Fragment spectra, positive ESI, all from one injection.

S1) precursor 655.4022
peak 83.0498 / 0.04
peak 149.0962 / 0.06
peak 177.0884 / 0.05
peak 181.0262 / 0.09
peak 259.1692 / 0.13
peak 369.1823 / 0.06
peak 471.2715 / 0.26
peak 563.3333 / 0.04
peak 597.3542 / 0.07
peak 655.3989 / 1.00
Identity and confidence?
Small ions: 149.0962 C10H13O+. No confident formula. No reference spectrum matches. RT 13.0 min.

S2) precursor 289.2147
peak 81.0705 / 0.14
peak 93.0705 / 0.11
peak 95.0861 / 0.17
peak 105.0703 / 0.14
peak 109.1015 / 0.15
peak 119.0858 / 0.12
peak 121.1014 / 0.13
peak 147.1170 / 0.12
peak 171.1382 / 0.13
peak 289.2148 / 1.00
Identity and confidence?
Small ions: 171.1382 C10H19O2+, 147.1170 C11H15+, 121.1014 C9H13+, 119.0858 C9H11+, 109.1015 C8H13+, 105.0703 C8H9+, 95.0861 C7H11+, 93.0705 C7H9+, 81.0705 C6H9+. No confident formula. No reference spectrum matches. RT 13.1 min.

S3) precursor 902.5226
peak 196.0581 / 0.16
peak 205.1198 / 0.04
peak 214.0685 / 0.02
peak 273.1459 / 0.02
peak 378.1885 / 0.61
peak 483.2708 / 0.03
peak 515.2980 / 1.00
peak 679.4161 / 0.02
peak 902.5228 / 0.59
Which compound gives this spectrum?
Ion C47H77NNaO14+, likely [M+Na]+ of C47H77NO14; structure open. (p = 0.76). RT 13.1 min.
Peak assignments: 196.0581 = C7H11NNaO4+ | 205.1198 = C11H18NaO2+ | 378.1885 = C18H29NNaO6+ | 515.2980 = C28H44NaO7+ | 902.5228 = precursor

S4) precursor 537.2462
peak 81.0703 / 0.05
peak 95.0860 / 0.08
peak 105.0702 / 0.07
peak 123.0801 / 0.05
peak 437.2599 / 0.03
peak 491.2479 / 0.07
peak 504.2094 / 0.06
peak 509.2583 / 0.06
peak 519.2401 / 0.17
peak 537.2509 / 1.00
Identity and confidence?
Small ions: 105.0702 C8H9+, 95.0860 C7H11+, 81.0703 C6H9+. No confident formula. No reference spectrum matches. RT 13.1 min.

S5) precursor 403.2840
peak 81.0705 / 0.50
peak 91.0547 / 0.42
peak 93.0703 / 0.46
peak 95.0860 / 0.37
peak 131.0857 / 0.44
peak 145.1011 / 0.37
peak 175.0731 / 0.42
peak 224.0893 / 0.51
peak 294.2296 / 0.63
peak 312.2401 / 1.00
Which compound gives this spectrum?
The ion is C25H39O4+. Some main peaks are unassigned, so the spectrum may be mixed. RT 13.1 min.

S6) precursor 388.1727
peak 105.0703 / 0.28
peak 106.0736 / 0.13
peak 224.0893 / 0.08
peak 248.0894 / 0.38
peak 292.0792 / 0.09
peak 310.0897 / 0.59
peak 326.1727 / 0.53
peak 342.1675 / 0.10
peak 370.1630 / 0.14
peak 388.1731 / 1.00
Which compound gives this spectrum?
The ion is C19H27NNaO6+. (p = 0.97). RT 13.2 min.
Peak assignments: 105.0703 = C8H9+ | 224.0893 = C9H15NNaO4+ (C10H12O2 lost) | 248.0894 = C11H15NNaO4+ (C8H12O2 lost) | 292.0792 = C12H15NNaO6+ (C7H12 lost) | 326.1727 = C18H25NNaO3+ (CH2O3 lost) | 342.1675 = C18H25NNaO4+ (CH2O2 lost) | 370.1630 = C19H25NNaO5+ (H2O lost) | 388.1731 = precursor

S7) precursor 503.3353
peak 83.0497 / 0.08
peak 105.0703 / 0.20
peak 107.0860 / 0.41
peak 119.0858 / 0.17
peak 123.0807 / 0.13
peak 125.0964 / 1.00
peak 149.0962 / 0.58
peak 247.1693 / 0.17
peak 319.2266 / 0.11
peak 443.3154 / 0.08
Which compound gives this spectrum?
Small ions: 149.0962 C10H13O+, 125.0964 C8H13O+, 123.0807 C8H11O+, 119.0858 C9H11+, 107.0860 C8H11+, 105.0703 C8H9+, 83.0497 C5H7O+. Ranked ion formulas (unconfirmed): C30H47O6+ (100% of fragment height). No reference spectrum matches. RT 13.2 min.

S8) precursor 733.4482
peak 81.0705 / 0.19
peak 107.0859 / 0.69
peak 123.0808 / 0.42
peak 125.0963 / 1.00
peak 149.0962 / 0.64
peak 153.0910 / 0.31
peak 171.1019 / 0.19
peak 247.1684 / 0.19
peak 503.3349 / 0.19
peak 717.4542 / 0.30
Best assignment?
Small ions: 171.1019 C9H15O3+, 149.0962 C10H13O+, 125.0963 C8H13O+, 123.0808 C8H11O+, 107.0859 C8H11+, 81.0705 C6H9+. Ranked ion formulas (unconfirmed): C36H65N2O13+ (92% of fragment height); C39H66NaO11+ (92% of fragment height). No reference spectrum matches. RT 13.2 min.

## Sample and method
Listed for the study as a whole: Fungi, Bacteria, Eukaryota
Preparation in this study: Sediment extracts analysed by UHPLC coupled to Q Exactive Orbitrap mass spectrometer.
This injection: method: UHPLC Q Exactive Orbitrap; material: ocean sediment
Dataset: Ocean Sediments
Keywords: Ocean sediments, marine metabolites
